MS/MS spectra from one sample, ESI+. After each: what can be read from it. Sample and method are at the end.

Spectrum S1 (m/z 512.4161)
strong (>30%): 133.0860 177.1117
medium (5-30%): 89.0600 [C4H9O2+] 117.0929 127.1470 [C9H19+] 134.0893 169.1950 [C12H25+] 178.1187 213.2218 [C14H29O+] 221.1397 239.1518 257.2464 [C16H33O2+] 283.1743 [C12H27O7+] 301.2722 327.1995 [C14H31O8+] 328.2040 495.3871 [C26H55O8+] 496.3929
Result: [M+NH4]+ of C26H54O8; a weak lead is Dodecylheptaglycol, CCCCCCCCCCCCOCCOCCOCCOCCOCCOCCOCCO or something close to it. Elutes at 8.7 min.
Chance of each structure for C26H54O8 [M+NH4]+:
  Dodecylheptaglycol, CCCCCCCCCCCCOCCOCCOCCOCCOCCOCCOCCO: 0.64
  something else: 0.36

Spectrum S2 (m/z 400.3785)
strong (>30%): 311.2945 [C20H39O2+]
medium (5-30%): 312.2976 400.3774 [C24H50NO3+ precursor]
Result: [M]+ of C24H50NO3; a weak lead is 2-hydroxyethyl-dimethyl-(2-octadecanoyloxyethyl)azanium, CCCCCCCCCCCCCCCCCC(=O)OCC[N+](C)(C)CCO or something close to it. Elutes at 8.7 min.
Chance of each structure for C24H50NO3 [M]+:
  2-hydroxyethyl-dimethyl-(2-octadecanoyloxyethyl)azanium, CCCCCCCCCCCCCCCCCC(=O)OCC[N+](C)(C)CCO: 0.59
  something else: 0.41

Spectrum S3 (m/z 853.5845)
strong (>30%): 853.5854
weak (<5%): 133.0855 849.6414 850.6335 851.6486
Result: Best ion formula, uncertain: C42H86NaO15+. This ion alone may not settle the call. Elutes at 9.4 min.

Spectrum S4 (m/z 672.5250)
strong (>30%): 133.0859 177.1121 285.2779 [C18H37O2+] 655.4974 [C34H71O11+] 672.5242 [C34H74NO11+ precursor]
medium (5-30%): 117.0905 [C6H13O2+] 127.1460 175.0963 [C8H15O4+] 178.1151 197.2259 [C14H29+] 221.1374 241.2523 [C16H33O+] 265.1636 [C12H25O6+] 309.1891 [C14H29O7+] 329.3042 [C20H41O3+] 415.2514 [C18H39O10+] 459.2788 [C20H43O11+] 656.5015
Result: [M+NH4]+ of C34H70O11; a weak lead is CCCCCCCCCCCCCCOCCOCCOCCOCCOCCOCCOCCOCCOCCOCCO or something close to it. Likely class: Organooxygen compounds. Elutes at 9.5 min.
Chance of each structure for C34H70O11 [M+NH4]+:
  CCCCCCCCCCCCCCOCCOCCOCCOCCOCCOCCOCCOCCOCCOCCO: 0.52
  something else: 0.48

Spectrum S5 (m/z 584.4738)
strong (>30%): 133.0855 177.1116
medium (5-30%): 89.0592 [C4H9O2+] 127.1486 [C9H19+] 134.0889 141.1636 [C10H21+] 178.1162 197.2270 [C14H29+] 221.1367 241.2499 [C16H33O+] 285.2776 [C18H37O2+] 327.1971 329.3022 371.2303 [C16H35O9+] 501.3754 502.3779 567.4448 [C30H63O9+] 584.4719 [C30H66NO9+ precursor]
Result: [M+NH4]+ of C30H62O9; a weak lead is CCCCCCCCCCCCCCOCCOCCOCCOCCOCCOCCOCCOCCO or something close to it. Likely class: Organooxygen compounds. Elutes at 9.6 min.
Chance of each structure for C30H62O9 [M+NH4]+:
  CCCCCCCCCCCCCCOCCOCCOCCOCCOCCOCCOCCOCCO: 0.52
  something else: 0.48

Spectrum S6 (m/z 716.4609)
strong (>30%): 716.4608 [C34H70NO12S+ precursor]
weak (<5%): 133.0858 144.0765 166.0892 [C6H16NO2S+] 177.1125 188.1022 210.1151 [C8H20NO3S+] 221.1409 289.1623 311.2944 [C20H39O2+] 312.2987 333.1850 377.2120 419.2224 421.2389 [C20H37O9+] 633.4517 [C34H65O10+]
Result: Best ion formula, uncertain: C34H70NO12S+. A better scan would help confirm this. Elutes at 9.9 min.

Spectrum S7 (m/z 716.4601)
strong (>30%): 716.4579 [C34H70NO12S+ precursor]
medium (5-30%): 133.0843 177.1093 283.2615 [C18H35O2+] 284.2645 672.4349 [C32H66NO11S+] 672.9321
weak (<5%): 166.0902 [C6H16NO2S+] 188.1051 [C12H14NO+] 673.4365
Result: Best ion formula, uncertain: C34H70NO12S+. A better scan would help confirm this. Elutes at 9.9 min.

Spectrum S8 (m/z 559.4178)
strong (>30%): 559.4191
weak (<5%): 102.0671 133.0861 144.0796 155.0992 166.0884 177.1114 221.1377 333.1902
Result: Ion C29H60NaO8+, likely [M+Na]+ of C29H60O8; structure open. Elutes at 10.1 min.
Chance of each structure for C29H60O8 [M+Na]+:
  CCCCCCCCCCCCCOCCOCCOCCOCCOCCOCCOCCOCC: 0.35
  CCCCCCCCCCCCCCCOCCOCCOCCOCCOCCOCCOCCO: 0.18
  CCCCCCCCCCCCOCC(C)OCC(C)OCC(C)OCCOCCOCCOCCO: 0.07
  CC(C)CCCC(C)CCCC(C)CCOCCOCCOCCOCCOCCOCCOCCO: 0.04
  something else: 0.36

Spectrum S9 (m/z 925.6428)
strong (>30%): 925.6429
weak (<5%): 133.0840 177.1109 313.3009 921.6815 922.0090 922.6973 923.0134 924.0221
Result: Best ion formula, uncertain: C46H94NaO16+. This ion alone may not settle the call. Elutes at 10.2 min.

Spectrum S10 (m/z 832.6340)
strong (>30%): 133.0854 177.1116 832.6321 [C42H90NO14+ precursor]
medium (5-30%): 117.0903 [C6H13O2+] 131.0697 [C6H11O3+] 161.1176 [C8H17O3+] 175.0966 [C8H15O4+] 178.1143 221.1377 225.2561 [C16H33+] 265.1660 [C12H25O6+] 269.2818 [C18H37O+] 309.1916 [C14H29O7+] 313.3081 [C20H41O2+] 357.3350 [C22H45O3+] 591.3602 [C26H55O14+] 815.6068 [C42H87O14+] 816.6048 [C41H86NO14+]
Result: [M+NH4]+ of C42H86O14; a weak lead is CCCCCCCCCCCCCCCCOCCOCCOCCOCCOCCOCCOCCOCCOCCOCCOCCOCCOCCO or something close to it. Likely class: Organooxygen compounds. Elutes at 10.3 min.
Chance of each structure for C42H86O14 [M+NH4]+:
  CCCCCCCCCCCCCCCCOCCOCCOCCOCCOCCOCCOCCOCCOCCOCCOCCOCCOCCO: 0.52
  something else: 0.48

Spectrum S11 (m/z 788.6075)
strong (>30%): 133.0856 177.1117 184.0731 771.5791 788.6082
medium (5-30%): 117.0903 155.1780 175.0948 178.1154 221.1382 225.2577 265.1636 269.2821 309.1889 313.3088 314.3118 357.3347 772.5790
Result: Losses from the precursor: NH3 to 771.5791. Fragments with one fitting formula: 155.1780 C11H23+. No confident formula. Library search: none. Elutes at 10.3 min.

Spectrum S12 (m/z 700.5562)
strong (>30%): 133.0860 177.1116 700.5557 [C36H78NO11+ precursor]
medium (5-30%): 111.1159 [C8H15+] 117.0904 [C6H13O2+] 134.0892 155.1782 [C11H23+] 169.1943 [C12H25+] 221.1378 225.2563 [C16H33+] 265.1653 [C12H25O6+] 269.2834 [C18H37O+] 313.3090 [C20H41O2+] 357.3346 [C22H45O3+] 371.2274 [C16H35O9+] 459.2785 [C20H43O11+] 683.5302 [C36H75O11+] 684.5292 [C35H74NO11+]
Result: [M+NH4]+ of C36H74O11; a weak lead is CCCCCCCCCCCCCCCCOCCOCCOCCOCCOCCOCCOCCOCCOCCOCCO or something close to it. Likely class: Organooxygen compounds. A better scan would help confirm this. Elutes at 10.4 min.
Chance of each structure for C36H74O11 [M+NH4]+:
  CCCCCCCCCCCCCCCCOCCOCCOCCOCCOCCOCCOCCOCCOCCOCCO: 0.39
  something else: 0.61

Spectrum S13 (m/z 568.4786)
strong (>30%): 133.0851 177.1118
medium (5-30%): 89.0605 97.1005 [C7H13+] 113.1325 [C8H17+] 117.0879 127.1500 221.1392 225.2543 239.1487 [C10H23O6+] 269.2848 [C18H37O+] 283.1734 [C12H27O7+] 313.3111 327.2021 [C14H31O8+] 357.3359 551.4479 [C30H63O8+] 552.4507 [C29H62NO8+] 568.4790 [C30H66NO8+ precursor]
Result: [M+NH4]+ of C30H62O8; a weak lead is CCCCCCCCCCCCCCCCOCCOCCOCCOCCOCCOCCOCCO or something close to it. Likely class: Organooxygen compounds. Elutes at 10.5 min.
Chance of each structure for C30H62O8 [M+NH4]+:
  CCCCCCCCCCCCCCCCOCCOCCOCCOCCOCCOCCOCCO: 0.61
  something else: 0.39

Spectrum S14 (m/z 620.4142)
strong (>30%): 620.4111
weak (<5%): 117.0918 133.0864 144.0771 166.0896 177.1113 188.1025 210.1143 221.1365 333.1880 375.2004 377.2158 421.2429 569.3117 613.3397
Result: Tentative formulas, best first: C35H58NO8+ (81% of fragment height). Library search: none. Elutes at 10.9 min.

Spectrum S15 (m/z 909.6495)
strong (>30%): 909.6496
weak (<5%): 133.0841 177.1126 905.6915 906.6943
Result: Ion C46H94NaO15+, likely [M+Na]+ of C46H94O15; structure open. This ion alone may not settle the call. Elutes at 11.1 min.

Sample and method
Species named by the depositors: Homo sapiens
Acquired on: maXis
Sample metadata: material: child mattress dust; health: no asthma
Dataset: Mattress Dust
